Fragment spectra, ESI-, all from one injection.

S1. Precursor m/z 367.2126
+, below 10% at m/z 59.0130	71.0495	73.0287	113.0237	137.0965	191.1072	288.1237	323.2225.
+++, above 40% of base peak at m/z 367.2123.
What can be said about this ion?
Neutral losses: CO2 to 323.2225. Ion formula probably C20H31O6-. CE 25.
Structure candidates for C20H32O6 [M-H]-, most likely first: CC1C(=O)OC2CC1CCC1(C)OC1CCC(C)(OO)C=CCC2(C)O 0.16; CCC1OC(=O)C(C)C(O)C(C)CC2(C)CC(C)=C(CC(=O)C1(C)O)O2 0.05; not listed 0.79

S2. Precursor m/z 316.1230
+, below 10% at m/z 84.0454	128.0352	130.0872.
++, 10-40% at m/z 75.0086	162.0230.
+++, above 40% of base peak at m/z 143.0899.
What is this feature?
Low-mass fragments fit 84.0454 C4H6NO-, 75.0086 C2H3O3-. Ranked ion formulas (unconfirmed): C14H22NO5S- (score 0.64, explains 89%). Top candidate: [M-H]- of C14H23NO5S. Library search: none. CE 30.

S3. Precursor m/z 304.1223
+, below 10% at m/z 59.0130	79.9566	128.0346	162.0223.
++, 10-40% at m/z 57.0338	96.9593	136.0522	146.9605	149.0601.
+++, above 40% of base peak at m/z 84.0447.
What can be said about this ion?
Low-mass fragments fit 59.0130 C2H3O2-, 57.0338 C3H5O-. Ranked ion formulas (unconfirmed): C13H22NO5S- (score 0.30, explains 73%). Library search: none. CE 50.

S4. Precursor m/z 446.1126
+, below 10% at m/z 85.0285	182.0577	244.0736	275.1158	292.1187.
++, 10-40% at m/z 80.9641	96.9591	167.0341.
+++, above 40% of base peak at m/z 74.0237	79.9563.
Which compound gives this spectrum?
Low-mass fragments fit 74.0237 C2H4NO2-. Possible markers: 74.0237 (glycinate). Ranked ion formulas (unconfirmed): C18H24NO10S- (score 0.54, explains 100%). Top candidate: [M-H]- of C18H25NO10S. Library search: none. CE 50.

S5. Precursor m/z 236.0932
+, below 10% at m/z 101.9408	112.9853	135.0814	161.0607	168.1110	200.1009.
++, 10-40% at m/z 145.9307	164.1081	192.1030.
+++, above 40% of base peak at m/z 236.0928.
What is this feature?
Neutral losses: CO2 to 192.1030. C12H14NO4-; most likely C12H15NO4 as [M-H]-. No structure assigned. CE 10.

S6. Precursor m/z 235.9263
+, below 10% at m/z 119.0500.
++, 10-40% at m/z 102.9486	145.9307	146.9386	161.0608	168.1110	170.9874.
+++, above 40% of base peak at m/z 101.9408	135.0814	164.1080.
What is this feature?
Likely inorganic or metal-containing ion. A better scan would help confirm this. CE 30.

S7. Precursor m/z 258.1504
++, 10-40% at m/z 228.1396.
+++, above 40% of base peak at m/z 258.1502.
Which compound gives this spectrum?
Neutral losses: CH2O to 228.1396. C16H20NO2-; most likely C16H21NO2 as [M-H]-. No structure assigned. CE 20.

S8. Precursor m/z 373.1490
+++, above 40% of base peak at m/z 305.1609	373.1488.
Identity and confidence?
Ranked ion formulas (unconfirmed): C17H25O9- (score 0.33, explains 90%). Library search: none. CE 10.

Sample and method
Species named by the depositors: Homo sapiens
Dataset: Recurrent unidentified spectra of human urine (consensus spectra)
